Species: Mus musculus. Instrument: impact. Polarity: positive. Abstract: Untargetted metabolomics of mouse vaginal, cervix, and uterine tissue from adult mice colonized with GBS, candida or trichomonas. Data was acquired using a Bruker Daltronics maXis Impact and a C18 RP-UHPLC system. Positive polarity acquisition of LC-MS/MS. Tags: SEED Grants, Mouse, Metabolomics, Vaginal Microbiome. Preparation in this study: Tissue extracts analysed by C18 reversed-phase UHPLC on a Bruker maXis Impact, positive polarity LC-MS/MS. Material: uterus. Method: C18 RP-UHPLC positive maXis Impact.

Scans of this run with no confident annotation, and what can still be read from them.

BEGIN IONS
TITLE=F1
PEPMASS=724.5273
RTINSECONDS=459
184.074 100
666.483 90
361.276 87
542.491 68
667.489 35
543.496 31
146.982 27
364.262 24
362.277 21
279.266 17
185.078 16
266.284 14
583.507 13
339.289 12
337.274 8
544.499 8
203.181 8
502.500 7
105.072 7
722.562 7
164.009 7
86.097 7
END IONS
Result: Composition C41H75NO7P+; not identified further.

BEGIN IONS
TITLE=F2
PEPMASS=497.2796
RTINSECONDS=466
371.266 100 C18H35N4O4+ loss of C6H6OS
497.279 96 C24H41N4O5S+ (precursor)
362.261 61
371.767 38
494.569 34
264.269 33 C18H34N+
380.274 31 C21H38N3OS+ loss of C3H3NO4
441.218 30 C20H33N4O5S+ loss of C4H8
258.040 21 C13H8NO5+
180.958 18
184.076 18
372.268 16
198.970 16
216.976 15
248.149 14
362.762 13
380.772 11
495.567 10
265.270 9
363.268 8
436.220 6
451.212 6
END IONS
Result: [M+H]+ of C24H40N4O5S; best candidate, uncertain: Cc1c(C)c(S(=O)(=O)NC(N)=NCCCC(N)C(=O)OC(C)(C)C)c(C)c2c1OC(C)(C)CC2. This scan alone may not settle the call. Confidence 0.53.
Structure candidates for C24H40N4O5S [M+H]+, most likely first: 0.53 Cc1c(C)c(S(=O)(=O)NC(N)=NCCCC(N)C(=O)OC(C)(C)C)c(C)c2c1OC(C)(C)CC2 | 0.47 not listed

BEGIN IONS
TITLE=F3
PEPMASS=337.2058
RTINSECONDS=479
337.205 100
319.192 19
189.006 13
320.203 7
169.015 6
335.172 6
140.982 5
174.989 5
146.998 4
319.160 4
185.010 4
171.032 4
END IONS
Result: Best ion formula, uncertain: C19H30ClN2O+. This scan alone may not settle the call.

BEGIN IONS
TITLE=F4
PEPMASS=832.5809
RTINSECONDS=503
184.074 100
832.584 45 C46H84NNaO8P+ (precursor)
649.518 34
146.982 32 C2H5NaO4P+
773.513 28 C43H75NaO8P+ loss of C3H9N
650.523 17
774.515 16
829.553 9
651.530 8
627.537 7 C41H71O4+
830.554 7
86.097 7 C5H12N+
185.077 6
646.490 6
775.515 6
770.483 5
645.487 5
651.462 4
341.306 3
END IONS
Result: Best ion formula, uncertain: C46H84NNaO8P+. This scan alone may not settle the call. Confidence 0.64.

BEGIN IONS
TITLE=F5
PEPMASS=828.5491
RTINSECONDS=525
184.074 100
146.982 34 C2H5NaO4P+
649.518 33
773.509 27 C43H75NaO8P+ loss of C3H5N
828.554 25 C46H80NNaO8P+ (precursor)
769.477 22 C43H71NaO8P+ loss of C3H9N
645.485 21
646.488 11
774.513 9
770.484 9
650.521 8
627.539 8
86.097 6 C5H12N+
771.493 6 C43H73NaO8P+ loss of C3H7N
647.500 5
185.078 5
623.502 5
757.555 3
341.308 3
628.543 3
END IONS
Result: Best ion formula, uncertain: C46H80NNaO8P+. Confidence 0.53.

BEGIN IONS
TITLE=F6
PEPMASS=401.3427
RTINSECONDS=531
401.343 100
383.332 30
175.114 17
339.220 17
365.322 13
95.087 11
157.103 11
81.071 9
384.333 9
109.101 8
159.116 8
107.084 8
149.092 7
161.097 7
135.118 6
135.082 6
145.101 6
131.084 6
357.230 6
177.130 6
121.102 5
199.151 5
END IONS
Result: Composition C27H45O2+; not identified further.

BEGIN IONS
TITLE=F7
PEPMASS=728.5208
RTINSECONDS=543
184.074 100
146.982 40 C2H5NaO4P+
728.520 35 C38H76NNaO8P+ (precursor)
669.448 19 C35H67NaO8P+ loss of C3H9N
545.457 13
523.472 13
337.274 12 C21H37O3+
670.451 8
524.474 7
339.290 7 C21H39O3+
546.459 6
86.097 5 C5H12N+
668.507 5
544.507 5 C34H67NNaO2+ loss of C4H9O6P
666.477 4
338.275 4
585.521 3
END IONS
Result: Best ion formula, uncertain: C38H76NNaO8P+. Confidence 0.75.

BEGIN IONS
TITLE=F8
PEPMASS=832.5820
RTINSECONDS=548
832.583 100 C48H83NO8P+ (precursor)
146.982 87
184.074 82 C5H15NO4P+
649.518 74 C36H74O7P+ loss of C12H9NO
830.567 65
773.509 62
647.501 56 C36H72O7P+ loss of C12H11NO
771.495 42
650.521 34
774.516 29
648.506 25
772.498 20
627.537 16 C41H71O4+
86.097 15 C5H12N+
651.529 12
625.519 11
775.516 11 C44H74NO8P+•
164.993 7
185.078 7
628.543 6
489.237 6
626.521 6
END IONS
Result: Best ion formula, uncertain: C48H83NO8P+. This scan alone may not settle the call. Confidence 0.79.

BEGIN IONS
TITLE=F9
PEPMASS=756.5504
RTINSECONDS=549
184.074 100 C5H15NO4P+
146.982 18
756.551 11 C42H79NO8P+ (precursor)
697.477 7
754.538 6
573.486 5
551.503 5 C35H67O4+
695.462 4
185.077 4
571.471 3
END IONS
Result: C42H79NO8P+; most likely C42H78NO8P as [M+H]+. No structure assigned. Confidence 0.87.

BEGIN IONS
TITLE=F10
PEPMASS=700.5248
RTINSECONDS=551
184.074 100 C5H15NO4P+
337.274 25 C21H37O3+
311.294 16
312.299 11
339.286 9
338.282 5 C17H41NO3P+
279.272 4
698.466 4
697.652 4
185.078 4
514.456 4
END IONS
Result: Best ion formula, uncertain: C39H75NO7P+. Confidence 0.69.

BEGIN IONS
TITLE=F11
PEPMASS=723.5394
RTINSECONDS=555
184.075 100
540.475 64 C34H63NNaO2+ loss of C5H14NO4P
146.982 56 C2H5NaO4P+
664.469 47 C36H68NNaO6P+ loss of C3H9N
723.540 39 C39H77N2NaO6P+ (precursor)
541.483 27
669.450 27
337.274 27
665.472 22
361.273 15
679.471 14
545.457 14
523.478 13
542.496 12
86.096 12
164.008 11 C2H8NNaO4P+
339.291 11
185.078 9
666.477 8
720.487 8
279.271 8
721.589 8
END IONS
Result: Composition C39H77N2NaO6P+; not identified further. Likely class: Sphingolipids. This scan alone may not settle the call. Confidence 0.92.

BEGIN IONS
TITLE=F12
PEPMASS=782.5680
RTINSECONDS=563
184.074 100
146.982 69 C2H5NaO4P+
782.568 47 C42H82NNaO8P+ (precursor)
780.552 31
723.494 25 C39H73NaO8P+ loss of C3H9N
599.502 23 C37H68NaO4+ loss of C5H14NO4P
597.486 20
721.479 20
577.520 14
724.498 11
575.504 10
598.489 9
722.480 9
86.097 9 C5H12N+
600.505 9
578.524 6
185.077 5
164.993 5 C2H7NaO5P+
576.508 5
END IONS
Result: Best ion formula, uncertain: C42H82NNaO8P+. Confidence 0.86.

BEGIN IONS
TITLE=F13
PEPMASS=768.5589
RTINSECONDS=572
184.074 100 C5H15NO4P+
627.536 36 C41H71O4+ loss of C2H8NO4P
628.540 17
146.982 17
707.499 15
766.577 15
341.306 15 C21H41O3+
709.515 7
185.076 6
86.097 6 C5H12N+
629.546 5
708.505 5
766.507 4
561.527 4 C37H69O3+
342.309 4
583.505 4
766.166 3
END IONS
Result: Best ion formula, uncertain: C43H79NO8P+. Likely class: Glycerophospholipids. This scan alone may not settle the call. Confidence 0.88.

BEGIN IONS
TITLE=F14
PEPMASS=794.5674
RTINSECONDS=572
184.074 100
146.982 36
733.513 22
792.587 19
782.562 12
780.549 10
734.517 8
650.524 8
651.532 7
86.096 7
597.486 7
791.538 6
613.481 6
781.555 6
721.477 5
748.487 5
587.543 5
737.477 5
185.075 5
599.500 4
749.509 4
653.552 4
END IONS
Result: C45H81NO8P+; most likely C45H80NO8P as [M+H]+. No structure assigned.

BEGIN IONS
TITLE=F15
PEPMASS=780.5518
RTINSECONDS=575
146.982 100 C2H5NaO4P+
184.074 69
780.551 60 C42H80NNaO8P+ (precursor)
597.486 40
721.479 39 C39H71NaO8P+ loss of C3H9N
723.493 28 C39H73NaO8P+ loss of C3H7N
599.501 26 C37H68NaO4+ loss of C5H12NO4P
575.504 20
722.481 18
598.488 17
577.519 17
724.498 11
86.097 9 C5H12N+
576.507 9
600.505 8
164.993 8 C2H7NaO5P+
578.521 6
185.077 3
END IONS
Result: Tentatively the lipid PC 34:2 (C42H80NO8P, [M+Na]+). Confidence 0.52.

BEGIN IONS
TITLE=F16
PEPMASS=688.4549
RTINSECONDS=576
184.074 100 C5H15NO4P+
688.459 74 C36H67NO9P+ (precursor)
250.252 13
185.077 9
685.463 9
339.291 8 C21H39O3+
686.459 5
END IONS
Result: Likely the lipid PS O-30:3 (C36H66NO9P, [M+H]+). This scan alone may not settle the call. Confidence 0.76.

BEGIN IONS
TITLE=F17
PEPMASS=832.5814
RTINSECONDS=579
184.074 100
146.982 65 C2H5NaO4P+
832.584 55 C46H84NNaO8P+ (precursor)
830.567 50
773.509 42 C43H75NaO8P+ loss of C3H9N
649.518 42
647.502 36
651.530 26
771.497 26
650.515 19
775.519 16
648.500 16
774.510 15
772.502 13
86.097 11 C5H12N+
829.553 11
627.537 9 C41H71O4+
207.998 9 C3H8NNaO6P+
652.541 8 C37H76NNaO4P+ loss of C9H8O4
341.305 7 C21H41O3+
625.511 7
185.076 7
END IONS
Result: Best ion formula, uncertain: C46H84NNaO8P+. This scan alone may not settle the call. Confidence 0.75.

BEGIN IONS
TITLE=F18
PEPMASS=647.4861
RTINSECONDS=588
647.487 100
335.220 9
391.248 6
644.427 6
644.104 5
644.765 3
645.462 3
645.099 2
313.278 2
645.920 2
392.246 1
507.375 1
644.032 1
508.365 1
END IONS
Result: Best ion formula, uncertain: C37H68NaO7+. This scan alone may not settle the call.

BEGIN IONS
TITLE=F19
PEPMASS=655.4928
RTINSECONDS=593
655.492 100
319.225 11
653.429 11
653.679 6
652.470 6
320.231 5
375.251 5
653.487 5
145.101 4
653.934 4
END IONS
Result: Best ion formula, uncertain: C39H68NaO6+. This scan alone may not settle the call.

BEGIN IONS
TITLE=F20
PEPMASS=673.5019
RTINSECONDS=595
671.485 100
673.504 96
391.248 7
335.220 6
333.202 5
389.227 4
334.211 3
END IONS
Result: Best ion formula, uncertain: C39H70NaO7+. This scan alone may not settle the call.

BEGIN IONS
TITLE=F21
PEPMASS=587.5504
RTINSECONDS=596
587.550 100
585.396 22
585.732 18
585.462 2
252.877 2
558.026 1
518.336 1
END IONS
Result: Composition C36H72N2NaO2+; not identified further. This ion alone may not settle the call.

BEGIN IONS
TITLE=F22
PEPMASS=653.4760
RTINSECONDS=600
653.475 100 C39H66NaO6+ (precursor)
317.209 22 C18H30NaO3+
373.234 5
318.213 4
649.776 3
650.104 3
226.952 2
634.776 2
374.243 2
311.297 2
337.275 1 C21H37O3+
END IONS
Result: Best ion formula, uncertain: C39H66NaO6+. This ion alone may not settle the call. Confidence 0.65.
